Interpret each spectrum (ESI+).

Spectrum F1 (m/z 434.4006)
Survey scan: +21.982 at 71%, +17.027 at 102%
91.1231 : 47 / 150.0916 : 239 <C9H12NO+> / 219.2122 : 69 / 416.3900 : 1000 <C28H50NO+ (loss of H2O)> / 434.4071 : 102
-> Tentative composition C28H52NO2+. Estimated probability 0.69. Eluted at 3.2 min. Collision energy 35.

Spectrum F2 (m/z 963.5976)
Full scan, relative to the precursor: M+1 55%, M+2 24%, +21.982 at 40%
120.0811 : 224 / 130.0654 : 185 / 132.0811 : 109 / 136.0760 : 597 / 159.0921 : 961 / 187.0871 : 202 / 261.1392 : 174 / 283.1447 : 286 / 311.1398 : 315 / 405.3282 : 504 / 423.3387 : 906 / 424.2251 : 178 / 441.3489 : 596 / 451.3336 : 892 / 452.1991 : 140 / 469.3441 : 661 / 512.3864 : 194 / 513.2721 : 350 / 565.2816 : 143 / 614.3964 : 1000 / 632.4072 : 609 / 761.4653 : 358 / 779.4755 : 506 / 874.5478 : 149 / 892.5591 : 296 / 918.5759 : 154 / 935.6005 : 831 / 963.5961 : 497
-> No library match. No confident formula. Mass differences fit CO to 935.6005, CH3NO to 918.5759. Fragments with one fitting formula: 159.0921 C10H11N2+, 136.0760 C8H10NO+, 132.0811 C9H10N+, 130.0654 C9H8N+, 120.0811 C8H10N+. Eluted at 3.2 min. Collision energy 35.

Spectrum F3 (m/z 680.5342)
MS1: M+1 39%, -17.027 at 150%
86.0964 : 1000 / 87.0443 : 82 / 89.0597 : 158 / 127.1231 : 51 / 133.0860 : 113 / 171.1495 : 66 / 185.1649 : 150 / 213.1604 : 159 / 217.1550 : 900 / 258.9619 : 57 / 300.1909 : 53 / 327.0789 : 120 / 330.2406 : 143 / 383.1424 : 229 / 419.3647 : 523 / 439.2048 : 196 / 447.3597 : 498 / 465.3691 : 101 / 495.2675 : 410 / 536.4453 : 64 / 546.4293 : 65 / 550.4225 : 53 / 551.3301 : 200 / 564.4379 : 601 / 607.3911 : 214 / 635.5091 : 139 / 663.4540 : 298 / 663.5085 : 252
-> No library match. No confident formula. Fragments with one fitting formula: 171.1495 C9H19N2O+, 127.1231 C7H15N2+, 89.0597 C4H9O2+, 87.0443 C4H7O2+, 86.0964 C5H12N+. Eluted at 3.2 min. Collision energy 35.

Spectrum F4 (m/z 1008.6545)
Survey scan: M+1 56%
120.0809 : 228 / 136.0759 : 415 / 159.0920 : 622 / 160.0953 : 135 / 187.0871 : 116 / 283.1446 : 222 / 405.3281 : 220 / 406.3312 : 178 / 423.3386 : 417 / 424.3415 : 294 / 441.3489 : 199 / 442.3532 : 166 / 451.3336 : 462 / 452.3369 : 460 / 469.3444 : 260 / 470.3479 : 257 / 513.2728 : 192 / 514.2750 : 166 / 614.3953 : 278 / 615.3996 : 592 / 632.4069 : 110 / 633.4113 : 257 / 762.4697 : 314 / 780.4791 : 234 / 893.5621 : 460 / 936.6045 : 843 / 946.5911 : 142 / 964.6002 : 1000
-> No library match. No confident formula. Fragments with one fitting formula: 159.0920 C10H11N2+, 136.0759 C8H10NO+, 120.0809 C8H10N+. Eluted at 3.2 min. Collision energy 35.

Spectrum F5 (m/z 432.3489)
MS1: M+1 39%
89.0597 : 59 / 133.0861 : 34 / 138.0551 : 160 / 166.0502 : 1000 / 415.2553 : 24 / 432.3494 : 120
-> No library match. No confident formula. Fragments with one fitting formula: 138.0551 C7H8NO2+, 89.0597 C4H9O2+. Eluted at 3.3 min. Collision energy 35.

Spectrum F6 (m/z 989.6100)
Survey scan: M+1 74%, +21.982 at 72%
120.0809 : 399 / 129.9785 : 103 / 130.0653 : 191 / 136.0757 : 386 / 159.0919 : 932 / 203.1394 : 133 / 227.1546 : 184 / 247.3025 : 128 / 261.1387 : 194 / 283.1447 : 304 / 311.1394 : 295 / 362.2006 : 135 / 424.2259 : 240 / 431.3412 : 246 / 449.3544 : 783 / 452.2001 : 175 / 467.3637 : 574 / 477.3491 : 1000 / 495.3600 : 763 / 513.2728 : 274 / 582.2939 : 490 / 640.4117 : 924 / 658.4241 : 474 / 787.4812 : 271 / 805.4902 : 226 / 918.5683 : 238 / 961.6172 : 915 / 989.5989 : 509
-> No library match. No confident formula. Fragments with one fitting formula: 159.0919 C10H11N2+, 136.0757 C8H10NO+, 130.0653 C9H8N+, 120.0809 C8H10N+. Eluted at 3.3 min. Collision energy 35.

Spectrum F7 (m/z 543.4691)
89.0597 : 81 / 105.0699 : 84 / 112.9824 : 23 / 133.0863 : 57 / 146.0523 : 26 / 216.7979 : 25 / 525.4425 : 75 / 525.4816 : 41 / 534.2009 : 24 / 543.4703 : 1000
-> Tentative composition C38H59N2+. A better scan would help confirm this. Eluted at 3.3 min. Collision energy 35.

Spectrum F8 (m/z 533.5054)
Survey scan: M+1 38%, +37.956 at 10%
173.4545 : 16 / 173.4641 : 34 / 515.4949 : 88 <C34H63N2O+ (loss of H2O)> / 533.5052 : 1000 <C34H65N2O2+ (precursor)>
-> Tentative composition C34H65N2O2+. A better scan would help confirm this. Estimated probability 0.75. Eluted at 3.3 min. Collision energy 35.

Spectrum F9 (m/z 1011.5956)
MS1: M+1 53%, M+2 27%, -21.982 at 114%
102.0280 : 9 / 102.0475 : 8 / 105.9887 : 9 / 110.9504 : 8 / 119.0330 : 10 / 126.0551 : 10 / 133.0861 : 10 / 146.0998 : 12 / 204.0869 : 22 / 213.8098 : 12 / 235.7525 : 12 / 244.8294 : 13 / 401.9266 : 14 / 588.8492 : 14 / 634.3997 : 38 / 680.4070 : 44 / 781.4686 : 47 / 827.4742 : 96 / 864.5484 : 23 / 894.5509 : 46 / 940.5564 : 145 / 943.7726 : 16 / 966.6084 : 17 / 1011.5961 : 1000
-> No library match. No confident formula. Fragments with one fitting formula: 126.0551 C6H8NO2+. Eluted at 3.3 min. Collision energy 35.

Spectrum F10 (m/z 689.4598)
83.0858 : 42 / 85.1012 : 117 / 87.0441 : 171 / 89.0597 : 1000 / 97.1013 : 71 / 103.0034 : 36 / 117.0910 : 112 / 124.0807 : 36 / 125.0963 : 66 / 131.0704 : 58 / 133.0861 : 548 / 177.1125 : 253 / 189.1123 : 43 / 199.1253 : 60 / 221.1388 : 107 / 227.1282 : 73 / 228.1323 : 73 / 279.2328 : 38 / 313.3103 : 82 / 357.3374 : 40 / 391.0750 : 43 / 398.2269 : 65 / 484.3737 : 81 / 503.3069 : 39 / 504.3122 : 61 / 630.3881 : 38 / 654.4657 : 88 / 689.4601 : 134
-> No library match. No confident formula. Fragments with one fitting formula: 131.0704 C6H11O3+, 125.0963 C8H13O+, 117.0910 C6H13O2+, 97.1013 C7H13+, 89.0597 C4H9O2+, 87.0441 C4H7O2+, 85.1012 C6H13+. The spectrum may be mixed. Eluted at 3.3 min. Collision energy 35.

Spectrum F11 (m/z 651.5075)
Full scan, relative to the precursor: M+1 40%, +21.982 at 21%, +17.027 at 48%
86.0964 : 1000 <C5H12N+> / 87.0441 : 36 / 89.0596 : 128 / 110.0966 : 26 / 132.1019 : 70 <C6H14NO2+> / 133.0861 : 61 / 155.1179 : 50 <C8H15N2O+> / 177.1123 : 44 / 185.1650 : 132 <C10H21N2O+> / 186.1490 : 61 <C10H20NO2+> / 199.1804 : 27 / 213.1600 : 131 <C11H21N2O2+> / 231.1707 : 556 <C11H23N2O3+> / 264.2696 : 48 <C18H34N+> / 280.2644 : 61 <C18H34NO+> / 308.2592 : 77 <C19H34NO2+> / 344.2546 : 40 / 375.3387 : 37 / 393.3490 : 399 <C24H45N2O2+> / 421.3438 : 531 <C25H45N2O3+> / 438.3703 : 55 <C25H48N3O3+> / 439.3550 : 150 <C25H47N2O4+> / 492.4186 : 54 / 520.4138 : 30 / 538.4222 : 208 <C30H56N3O5+> / 552.4411 : 29 / 623.5130 : 63 <C35H67N4O5+ (loss of CO)> / 651.5039 : 45 <C36H67N4O6+ (precursor)>
-> Ion C36H67N4O6+, likely [M+H]+ of C36H66N4O6; structure open. Estimated probability 0.87. Eluted at 3.3 min. Collision energy 35.

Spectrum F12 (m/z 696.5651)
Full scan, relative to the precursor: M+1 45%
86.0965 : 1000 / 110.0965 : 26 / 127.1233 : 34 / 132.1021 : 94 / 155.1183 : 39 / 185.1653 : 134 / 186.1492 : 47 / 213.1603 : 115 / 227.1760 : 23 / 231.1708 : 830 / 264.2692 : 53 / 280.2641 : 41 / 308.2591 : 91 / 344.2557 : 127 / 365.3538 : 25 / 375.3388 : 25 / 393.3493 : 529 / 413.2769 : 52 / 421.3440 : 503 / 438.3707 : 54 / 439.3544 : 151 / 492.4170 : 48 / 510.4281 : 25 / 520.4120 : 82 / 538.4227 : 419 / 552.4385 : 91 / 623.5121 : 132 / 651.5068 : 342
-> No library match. No confident formula. Mass differences fit C2H7N to 651.5068. Fragments with one fitting formula: 132.1021 C6H14NO2+, 86.0965 C5H12N+. Eluted at 3.3 min. Collision energy 35.

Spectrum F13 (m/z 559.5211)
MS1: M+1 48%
349.2858 : 9 <C21H37N2O2+> / 541.5107 : 74 <C36H65N2O+ (loss of H2O)> / 559.5207 : 1000 <C36H67N2O2+ (precursor)>
-> Tentative composition C36H67N2O2+. Estimated probability 0.80. Eluted at 3.3 min. Collision energy 35.

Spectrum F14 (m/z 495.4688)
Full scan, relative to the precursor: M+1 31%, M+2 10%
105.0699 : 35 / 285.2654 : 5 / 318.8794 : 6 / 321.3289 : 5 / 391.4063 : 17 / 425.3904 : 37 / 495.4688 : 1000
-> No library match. Tentative formulas, best first: C34H59N2+ 0.75. If C34H59N2+: fragment formulas: 425.3904 C29H49N2+, 391.4063 C26H51N2+, 105.0699 C8H9+. Eluted at 3.3 min. Collision energy 35.

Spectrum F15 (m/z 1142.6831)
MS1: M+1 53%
121.9202 : 47 / 144.1019 : 275 <C7H14NO2+> / 170.0470 : 56 / 172.0971 : 166 <C8H14NO3+> / 172.1334 : 258 <C9H18NO2+> / 186.1483 : 75 <C10H20NO2+> / 200.1286 : 80 <C10H18NO3+> / 240.1672 : 71 <C7H22N5O4+> / 263.0262 : 63 <C6H7N4O8+> / 272.1501 : 110 / 334.1572 : 70 <C8H24N5O9+> / 343.2236 : 422 / 357.2404 : 220 <C19H29N6O+> / 371.2188 : 135 / 385.2350 : 81 / 419.1591 : 65 / 436.9135 : 65 / 514.3143 : 172 / 528.3265 : 100 / 565.5220 : 67 / 713.4344 : 68 / 727.4497 : 137 / 908.5569 : 76 / 1097.6598 : 1000 <C54H93N6O17+ (loss of CH3NO)> / 1125.6533 : 240 <C55H93N6O18+ (loss of NH3)> / 1142.6833 : 466 <C55H96N7O18+ (precursor)>
-> Tentative composition C55H96N7O18+. A better scan would help confirm this. Estimated probability 0.79. Eluted at 3.4 min. Collision energy 35.

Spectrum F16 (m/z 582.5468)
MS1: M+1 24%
81.0700 : 34 <C6H9+> / 83.0856 : 35 <C6H11+> / 85.1012 : 40 <C6H13+> / 89.0598 : 44 / 95.0855 : 49 <C7H11+> / 97.0649 : 30 <C6H9O+> / 97.1013 : 33 <C7H13+> / 109.1013 : 24 <C8H13+> / 121.1016 : 30 <C9H13+> / 133.0858 : 23 / 135.1168 : 59 <C10H15+> / 139.1119 : 24 <C9H15O+> / 142.0415 : 19 / 149.1326 : 29 <C11H17+> / 153.1275 : 23 <C10H17O+> / 177.1115 : 23 / 205.1955 : 21 <C15H25+> / 247.2428 : 45 <C18H31+> / 265.2529 : 87 <C18H33O+> / 283.0735 : 19 / 283.2644 : 33 <C18H35O2+> / 300.2901 : 145 <C18H38NO2+> / 393.4286 : 29 / 394.4333 : 20 / 410.1429 : 20 / 450.8943 : 19 / 528.2574 : 19 / 582.5472 : 1000 <C36H72NO4+ (precursor)>
-> Tentative composition C36H72NO4+. Estimated probability 0.78. Eluted at 3.4 min. Collision energy 35.

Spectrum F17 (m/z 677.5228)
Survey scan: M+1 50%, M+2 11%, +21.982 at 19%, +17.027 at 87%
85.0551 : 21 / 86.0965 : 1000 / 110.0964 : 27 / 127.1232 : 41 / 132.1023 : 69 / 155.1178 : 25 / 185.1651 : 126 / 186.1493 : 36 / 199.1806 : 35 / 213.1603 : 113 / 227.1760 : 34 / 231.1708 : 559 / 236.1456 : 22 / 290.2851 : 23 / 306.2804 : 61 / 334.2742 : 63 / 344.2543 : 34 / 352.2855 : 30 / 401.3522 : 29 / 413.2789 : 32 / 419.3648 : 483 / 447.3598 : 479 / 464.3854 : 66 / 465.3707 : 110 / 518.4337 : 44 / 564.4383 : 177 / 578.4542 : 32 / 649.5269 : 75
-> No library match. Tentative formulas, best first: C38H69N4O6+ 0.11. Fragments with one fitting formula: 132.1023 C6H14NO2+, 86.0965 C5H12N+. Eluted at 3.4 min. Collision energy 35.

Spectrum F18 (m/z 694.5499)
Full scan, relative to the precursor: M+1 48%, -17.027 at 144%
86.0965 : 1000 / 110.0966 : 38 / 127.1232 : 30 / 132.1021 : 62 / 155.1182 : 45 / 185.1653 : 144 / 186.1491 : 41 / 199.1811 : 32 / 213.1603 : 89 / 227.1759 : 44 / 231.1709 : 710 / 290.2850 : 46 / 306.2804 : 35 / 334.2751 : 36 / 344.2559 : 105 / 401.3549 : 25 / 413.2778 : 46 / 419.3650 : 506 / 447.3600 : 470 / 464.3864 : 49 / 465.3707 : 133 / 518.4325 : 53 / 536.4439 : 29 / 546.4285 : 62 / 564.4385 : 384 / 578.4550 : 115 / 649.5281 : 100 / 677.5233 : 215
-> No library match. Tentative formulas, best first: C41H73N3NaO4+ 0.10. Mass differences fit NH3 to 677.5233. Fragments with one fitting formula: 132.1021 C6H14NO2+, 86.0965 C5H12N+. Eluted at 3.4 min. Collision energy 35.

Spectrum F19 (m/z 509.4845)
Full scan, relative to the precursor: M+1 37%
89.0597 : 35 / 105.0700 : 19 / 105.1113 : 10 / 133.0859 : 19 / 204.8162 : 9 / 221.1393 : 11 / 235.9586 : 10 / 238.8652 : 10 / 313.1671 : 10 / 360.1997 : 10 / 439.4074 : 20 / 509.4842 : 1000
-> The ion is C35H61N2+. A better scan would help confirm this. Eluted at 3.4 min. Collision energy 35.

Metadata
Sample origin: Homo sapiens
Instrument: Obitrap ID-X Tribrid
Time: 219 days post-mortem
Method: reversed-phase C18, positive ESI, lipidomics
Material: tibial bone
Clinical group: deceased body donor
Decomposition stage: Skeletonised
Project: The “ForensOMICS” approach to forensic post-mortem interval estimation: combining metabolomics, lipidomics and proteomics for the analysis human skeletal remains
